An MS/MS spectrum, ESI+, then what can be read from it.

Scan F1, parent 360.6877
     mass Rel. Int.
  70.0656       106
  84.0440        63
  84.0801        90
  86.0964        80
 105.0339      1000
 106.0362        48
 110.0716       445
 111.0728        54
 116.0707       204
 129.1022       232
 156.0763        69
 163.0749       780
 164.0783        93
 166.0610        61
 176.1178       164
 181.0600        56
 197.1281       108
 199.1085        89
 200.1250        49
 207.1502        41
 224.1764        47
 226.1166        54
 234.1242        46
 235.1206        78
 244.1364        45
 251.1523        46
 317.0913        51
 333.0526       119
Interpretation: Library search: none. Formula: undetermined. Fragments with one fitting formula: 156.0763 C6H10N3O2+, 129.1022 C6H13N2O+, 116.0707 C5H10NO2+, 110.0716 C5H8N3+, 86.0964 C5H12N+, 84.0440 C4H6NO+, 70.0656 C4H8N+. Often a marker: 110.0716 (histidine immonium); isomers are possible. It comes off at 119 s.

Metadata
Organism or sample type: Homo sapiens
MS platform: maXis
Clinical group: preterm infant
Material: milk feed
Method: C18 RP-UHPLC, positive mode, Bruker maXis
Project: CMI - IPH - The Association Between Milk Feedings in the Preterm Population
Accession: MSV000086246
